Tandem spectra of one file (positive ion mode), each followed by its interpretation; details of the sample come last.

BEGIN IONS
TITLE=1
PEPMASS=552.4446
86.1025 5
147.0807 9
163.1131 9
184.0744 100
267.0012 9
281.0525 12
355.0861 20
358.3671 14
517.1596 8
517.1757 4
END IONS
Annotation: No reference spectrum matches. Tentative formulas, best first: C29H62NO8+ (64% of fragment height). Low-mass fragments fit 163.1131 C11H15O+. RT 184 s.

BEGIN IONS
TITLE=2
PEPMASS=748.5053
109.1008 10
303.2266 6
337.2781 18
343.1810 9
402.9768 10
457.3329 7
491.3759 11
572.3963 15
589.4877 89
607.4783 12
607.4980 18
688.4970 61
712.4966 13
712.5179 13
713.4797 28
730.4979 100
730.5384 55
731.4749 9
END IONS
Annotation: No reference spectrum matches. No formula scored well. Losses from the precursor: H2O to 730.4979. Low-mass fragments fit 109.1008 C8H13+. RT 222 s.

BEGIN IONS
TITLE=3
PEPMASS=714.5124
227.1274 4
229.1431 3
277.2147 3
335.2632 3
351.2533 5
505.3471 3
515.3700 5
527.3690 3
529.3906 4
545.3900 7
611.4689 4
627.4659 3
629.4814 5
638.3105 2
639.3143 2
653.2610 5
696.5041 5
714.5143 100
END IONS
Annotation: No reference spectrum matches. No formula scored well. Losses from the precursor: H2O to 696.5041. RT 156 s.

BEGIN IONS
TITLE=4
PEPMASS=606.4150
104.1085 5
146.9809 6
184.0730 100 C5H15NO4P+
217.0177 5
339.2906 12 C21H39O3+
341.3110 16
350.0614 29
412.0533 4
412.2836 7 C19H43NO6P+
443.2265 6
443.2613 5
465.3053 5
465.3555 14
487.2807 23
546.2847 8
546.3560 93 C28H53NO7P+ loss of C3H8O
588.3816 11 C31H57O8P+•
588.4161 4
END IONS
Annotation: Probably PC 23:1, C31H60NO8P, as [M+H]+. RT 135 s.

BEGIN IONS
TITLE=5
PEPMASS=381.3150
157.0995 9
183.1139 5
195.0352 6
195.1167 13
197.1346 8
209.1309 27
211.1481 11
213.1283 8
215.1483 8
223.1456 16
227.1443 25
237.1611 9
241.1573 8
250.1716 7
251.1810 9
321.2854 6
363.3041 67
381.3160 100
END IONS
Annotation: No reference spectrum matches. No formula scored well. Losses from the precursor: H2O to 363.3041. RT 203 s.

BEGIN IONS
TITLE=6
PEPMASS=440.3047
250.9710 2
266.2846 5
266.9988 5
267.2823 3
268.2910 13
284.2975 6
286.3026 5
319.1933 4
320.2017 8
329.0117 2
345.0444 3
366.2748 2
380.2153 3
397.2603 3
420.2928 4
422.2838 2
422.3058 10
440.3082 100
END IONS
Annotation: The ion is C21H45NO6P+. The selected precursor is its M+2 isotope peak. RT 125 s.

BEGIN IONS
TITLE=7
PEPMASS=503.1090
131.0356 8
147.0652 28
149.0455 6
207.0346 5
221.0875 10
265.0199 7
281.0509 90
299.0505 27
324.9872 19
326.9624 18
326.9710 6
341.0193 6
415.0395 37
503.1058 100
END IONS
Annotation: Reads as siloxane background ion. RT 183 s.

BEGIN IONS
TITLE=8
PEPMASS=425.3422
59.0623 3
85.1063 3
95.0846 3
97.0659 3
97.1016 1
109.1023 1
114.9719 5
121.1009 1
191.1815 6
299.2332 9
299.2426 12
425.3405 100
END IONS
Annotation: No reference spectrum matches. No formula scored well. Low-mass fragments fit 121.1009 C9H13+, 109.1023 C8H13+, 97.1016 C7H13+, 97.0659 C6H9O+. RT 177 s.

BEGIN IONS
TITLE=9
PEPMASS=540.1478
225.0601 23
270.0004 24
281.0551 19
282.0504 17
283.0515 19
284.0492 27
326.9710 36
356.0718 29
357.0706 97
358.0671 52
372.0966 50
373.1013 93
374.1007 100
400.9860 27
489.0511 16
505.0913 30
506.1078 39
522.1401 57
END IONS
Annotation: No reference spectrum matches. Tentative formulas, best first: C25H27NNaO11+ (79% of fragment height); C20H31NO14P+ (84% of fragment height). Top candidate: [M+Na]+ of C25H27NO11. Under C25H27NNaO11+: main product ions: 522.1401 C25H25NNaO10+, 374.1007 C20H17NNaO5+, 225.0601 C7H13O8+. Losses from the precursor: H2O to 522.1401. RT 184 s.

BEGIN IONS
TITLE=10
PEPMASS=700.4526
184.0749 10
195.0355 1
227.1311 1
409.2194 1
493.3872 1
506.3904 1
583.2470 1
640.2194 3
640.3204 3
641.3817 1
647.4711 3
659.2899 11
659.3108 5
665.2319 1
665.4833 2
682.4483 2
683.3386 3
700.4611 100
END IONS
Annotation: Ion formula probably C37H67NO9P+. RT 175 s.

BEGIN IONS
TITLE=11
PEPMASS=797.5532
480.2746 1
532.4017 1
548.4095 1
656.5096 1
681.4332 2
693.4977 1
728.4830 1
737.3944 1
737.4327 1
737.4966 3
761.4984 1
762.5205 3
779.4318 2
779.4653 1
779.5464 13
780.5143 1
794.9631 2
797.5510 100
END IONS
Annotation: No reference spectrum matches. No formula scored well. Losses from the precursor: H2O to 779.5464, H2O + NH3 to 762.5205. RT 173 s.

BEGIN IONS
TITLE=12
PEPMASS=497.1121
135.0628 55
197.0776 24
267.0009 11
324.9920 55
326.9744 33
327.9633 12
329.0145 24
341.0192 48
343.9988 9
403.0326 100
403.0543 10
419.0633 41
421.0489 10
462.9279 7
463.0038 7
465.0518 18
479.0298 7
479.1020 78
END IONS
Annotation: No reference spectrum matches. No formula scored well. Losses from the precursor: H2O to 479.1020. RT 188 s.

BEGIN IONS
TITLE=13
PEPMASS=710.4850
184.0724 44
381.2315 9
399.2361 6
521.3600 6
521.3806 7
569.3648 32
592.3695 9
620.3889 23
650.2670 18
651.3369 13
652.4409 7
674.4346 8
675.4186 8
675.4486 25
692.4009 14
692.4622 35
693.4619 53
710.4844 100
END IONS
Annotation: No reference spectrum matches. No formula scored well. Losses from the precursor: NH3 to 693.4619, H2O + NH3 to 675.4486. RT 99 s.

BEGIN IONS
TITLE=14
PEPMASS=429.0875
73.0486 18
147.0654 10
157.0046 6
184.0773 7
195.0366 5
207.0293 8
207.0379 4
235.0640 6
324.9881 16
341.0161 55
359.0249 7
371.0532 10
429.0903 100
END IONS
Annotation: Reads as siloxane background ion. RT 183 s.

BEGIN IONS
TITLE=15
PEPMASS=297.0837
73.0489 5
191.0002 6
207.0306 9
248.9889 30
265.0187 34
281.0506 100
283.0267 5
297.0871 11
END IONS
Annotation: Reads as siloxane background ion. RT 180 s.

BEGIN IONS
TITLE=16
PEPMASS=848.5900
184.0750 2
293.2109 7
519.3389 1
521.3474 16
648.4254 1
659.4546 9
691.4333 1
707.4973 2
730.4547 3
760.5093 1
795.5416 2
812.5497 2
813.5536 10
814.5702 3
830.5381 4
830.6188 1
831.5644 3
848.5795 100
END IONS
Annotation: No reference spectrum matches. No formula scored well. Losses from the precursor: NH3 to 831.5644, H2O + NH3 to 813.5536. RT 204 s.

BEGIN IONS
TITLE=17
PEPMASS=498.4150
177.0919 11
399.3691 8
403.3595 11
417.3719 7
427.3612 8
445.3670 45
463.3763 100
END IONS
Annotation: Ion formula probably C29H56NO5+. Another ion of the same compound would help confirm this. RT 211 s.

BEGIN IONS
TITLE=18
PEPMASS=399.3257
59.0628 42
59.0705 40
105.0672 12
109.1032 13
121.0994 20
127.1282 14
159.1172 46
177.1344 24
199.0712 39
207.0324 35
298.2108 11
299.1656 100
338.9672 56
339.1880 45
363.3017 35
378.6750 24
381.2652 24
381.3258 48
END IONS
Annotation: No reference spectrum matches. No formula scored well. Low-mass fragments fit 159.1172 C12H15+. RT 133 s.

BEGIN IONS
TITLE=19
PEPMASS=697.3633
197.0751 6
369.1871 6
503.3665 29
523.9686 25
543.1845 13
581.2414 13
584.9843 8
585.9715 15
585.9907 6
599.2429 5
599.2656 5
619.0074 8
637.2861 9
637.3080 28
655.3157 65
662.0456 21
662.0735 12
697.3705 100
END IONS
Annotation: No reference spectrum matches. No formula scored well. Losses from the precursor: C3H6 to 655.3157. RT 199 s.

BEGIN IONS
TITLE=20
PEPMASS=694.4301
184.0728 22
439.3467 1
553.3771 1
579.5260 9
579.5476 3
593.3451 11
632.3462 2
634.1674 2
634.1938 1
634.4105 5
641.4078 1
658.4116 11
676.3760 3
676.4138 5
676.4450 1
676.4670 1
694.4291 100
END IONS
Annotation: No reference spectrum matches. Tentative formulas, best first: C34H65NO11P+ (47% of fragment height). Losses from the precursor: 2 H2O to 658.4116, C2H4O2 to 634.4105. RT 96 s.

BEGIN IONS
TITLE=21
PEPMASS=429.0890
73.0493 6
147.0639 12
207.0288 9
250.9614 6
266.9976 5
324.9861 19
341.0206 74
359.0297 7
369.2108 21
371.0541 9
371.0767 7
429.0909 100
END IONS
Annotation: Reads as siloxane background ion. RT 130 s.

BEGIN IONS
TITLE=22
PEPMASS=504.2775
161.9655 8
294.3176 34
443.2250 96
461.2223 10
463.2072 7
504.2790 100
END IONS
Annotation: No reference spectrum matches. Tentative formulas, best first: C22H43NNaO10+ (79% of fragment height). RT 175 s.

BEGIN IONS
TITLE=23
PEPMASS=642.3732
459.3108 21
546.2501 2
560.3259 1
581.2219 1
582.1881 1
583.3027 23 C28H49NaO9P+ loss of C3H9N
624.3167 1
624.4124 3
642.3764 100 C31H58NNaO9P+ precursor
END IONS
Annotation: Ion formula probably C31H58NNaO9P+. RT 116 s.

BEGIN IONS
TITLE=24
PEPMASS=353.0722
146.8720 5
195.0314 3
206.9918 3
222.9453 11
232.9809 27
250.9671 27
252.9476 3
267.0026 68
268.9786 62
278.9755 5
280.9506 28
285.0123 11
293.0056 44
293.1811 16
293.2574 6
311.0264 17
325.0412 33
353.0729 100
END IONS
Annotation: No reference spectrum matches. Tentative formulas, best first: C16H18ClN2O3S+ (60% of fragment height). Losses from the precursor: C2H4 to 325.0412, C3H6 to 311.0264. RT 100 s.

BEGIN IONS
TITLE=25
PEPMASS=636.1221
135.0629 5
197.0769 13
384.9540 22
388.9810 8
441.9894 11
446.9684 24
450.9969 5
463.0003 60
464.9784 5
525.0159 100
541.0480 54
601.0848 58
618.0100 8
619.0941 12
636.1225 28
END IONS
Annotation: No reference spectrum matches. No formula scored well. Losses from the precursor: H2O + NH3 to 601.0848. RT 196 s.

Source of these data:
Organism listed for the study: Homo sapiens/Rattus norvegicus
Sample: method: QTOF positive mode
Study: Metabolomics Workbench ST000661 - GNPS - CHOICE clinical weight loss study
